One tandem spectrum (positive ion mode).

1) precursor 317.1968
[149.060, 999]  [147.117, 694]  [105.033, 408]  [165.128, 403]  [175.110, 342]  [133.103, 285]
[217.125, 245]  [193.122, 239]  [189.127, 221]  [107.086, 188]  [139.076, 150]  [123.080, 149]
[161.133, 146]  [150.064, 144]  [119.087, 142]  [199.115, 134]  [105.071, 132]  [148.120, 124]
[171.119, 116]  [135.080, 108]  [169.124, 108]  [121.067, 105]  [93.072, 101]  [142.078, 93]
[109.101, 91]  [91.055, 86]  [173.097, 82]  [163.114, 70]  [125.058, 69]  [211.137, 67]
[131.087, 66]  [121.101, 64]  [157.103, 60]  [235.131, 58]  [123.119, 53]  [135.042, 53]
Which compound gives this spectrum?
Low-mass fragments fit 169.124 C10H17O2+, 161.133 C12H17+, 147.117 C11H15+, 107.086 C8H11+, 91.055 C7H7+. Ranked ion formulas (unconfirmed): C17H25N4O2+ 0.10. tR 4.8 min.

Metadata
Source given for the study: food fermentation metagenome
Acquired on: maXis
Preparation in this study: Ethanol extraction of fermented liquids; C18 reversed-phase UHPLC, Bruker maXis Impact, positive polarity LC-MS/MS.
Sample metadata: setting: beverage; material: Wine_table_red; food ontology: port, red; extract: ethanol; method: C18 RP-UHPLC, positive mode, maXis Impact
Title: GFOP - Food - Plate3 fermentedLQ
Accession: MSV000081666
